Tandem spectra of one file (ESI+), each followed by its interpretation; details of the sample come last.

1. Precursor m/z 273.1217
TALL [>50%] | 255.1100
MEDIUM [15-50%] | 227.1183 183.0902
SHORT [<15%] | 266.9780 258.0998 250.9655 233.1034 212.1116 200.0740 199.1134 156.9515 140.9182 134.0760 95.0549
Ion formula probably C15H17N2O3+. This scan alone may not settle the call. Elutes at 2.4 min.

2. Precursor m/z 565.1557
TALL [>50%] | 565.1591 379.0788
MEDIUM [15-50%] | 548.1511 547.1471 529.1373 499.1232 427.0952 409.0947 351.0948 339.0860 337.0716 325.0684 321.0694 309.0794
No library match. Formula candidates: C30H26N2NaO8+ (92% of fragment height); C27H25N4O10+ (86% of fragment height). Elutes at 2.6 min.

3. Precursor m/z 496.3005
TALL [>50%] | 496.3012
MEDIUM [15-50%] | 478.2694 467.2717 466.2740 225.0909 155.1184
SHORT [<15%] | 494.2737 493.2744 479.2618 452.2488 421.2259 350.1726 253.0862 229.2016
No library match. Formula: undetermined. By mass alone: 155.1184 C8H15N2O+. Elutes at 2.7 min.

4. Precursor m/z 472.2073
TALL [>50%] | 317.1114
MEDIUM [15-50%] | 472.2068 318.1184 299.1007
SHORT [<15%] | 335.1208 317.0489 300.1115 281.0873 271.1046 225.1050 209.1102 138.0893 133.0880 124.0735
Ion formula probably C24H30N3O7+. Estimated probability 0.51. Elutes at 2.8 min.
Fragment ions: 299.1007: C16H15N2O4+ (loss of C8H15NO3); 317.1114: C16H17N2O5+ (loss of C8H13NO2); 318.1184: C16H18N2O5+•; 472.2068: C24H30N3O7+ precursor

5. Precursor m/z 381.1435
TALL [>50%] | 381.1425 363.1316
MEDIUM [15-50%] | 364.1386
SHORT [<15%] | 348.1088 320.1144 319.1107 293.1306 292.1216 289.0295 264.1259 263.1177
Ion formula probably C21H21N2O5+. Estimated probability 0.58. Elutes at 2.8 min.
Fragment ions: 363.1316: C21H19N2O4+ (loss of H2O); 381.1425: C21H21N2O5+ precursor

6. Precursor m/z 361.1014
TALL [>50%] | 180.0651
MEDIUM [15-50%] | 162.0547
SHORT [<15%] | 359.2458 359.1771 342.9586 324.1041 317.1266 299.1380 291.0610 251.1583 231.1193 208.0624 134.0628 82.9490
Ion C17H17N2O7+, likely [M+H]+ of C17H16N2O7; structure open. This scan alone may not settle the call. Estimated probability 0.84. Elutes at 3.0 min.
Fragment ions: 162.0547: C9H8NO2+ (loss of C8H9NO5); 180.0651: C9H10NO3+ (loss of C8H7NO4); 291.0610: C13H11N2O6+ (loss of C4H6O)

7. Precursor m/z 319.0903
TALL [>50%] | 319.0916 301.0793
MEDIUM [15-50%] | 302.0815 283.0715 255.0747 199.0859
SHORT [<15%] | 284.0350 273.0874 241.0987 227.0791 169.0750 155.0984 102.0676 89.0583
Ion formula probably C13H14F3N2O4+. Estimated probability 0.58. Elutes at 3.0 min.
Candidates for C13H13F3N2O4 [M+H]+, with the chance of each: O=C(O)C1CCN(c2ccc(C(F)(F)F)cc2[N+](=O)[O-])CC1, p=38%; O=C(O)c1cc(C(F)(F)F)cnc1N1CCCC(C(=O)O)C1, p=4%; something else, p=58%
Fragment ions: 169.0750: C11H9N2+ (loss of C2H5F3O4); 199.0859: C12H11N2O+ (loss of CH3F3O3); 227.0791: C11H10F3N2+ (loss of C2H4O4); 241.0987: C11H14FN2O3+ (loss of C2F2O); 255.0747: C12H10F3N2O+ (loss of CH2O2 + H2O); 301.0793: C13H12F3N2O3+ (loss of H2O); 319.0916: C13H14F3N2O4+ precursor

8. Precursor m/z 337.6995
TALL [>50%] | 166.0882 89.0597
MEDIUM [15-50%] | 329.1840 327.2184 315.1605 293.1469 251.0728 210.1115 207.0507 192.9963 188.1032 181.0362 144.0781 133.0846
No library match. Formula: undetermined. By mass alone: 89.0597 C4H9O2+. Possible markers: 89.0597 (polyethylene glycol unit). Elutes at 3.0 min.

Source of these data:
Species: Homo sapiens
Mass spectrometer: maXis impact HD
Preparation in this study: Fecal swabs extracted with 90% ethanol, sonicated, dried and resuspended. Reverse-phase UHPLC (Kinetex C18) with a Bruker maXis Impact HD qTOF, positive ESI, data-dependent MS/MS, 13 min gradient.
Material: stool (fecal swab)
Method: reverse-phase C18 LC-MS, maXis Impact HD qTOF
Extract: 90% ethanol-water
Data set: American Gut Phase 1 - Metabolomics
Keywords: human, stool, fecal, metabolome
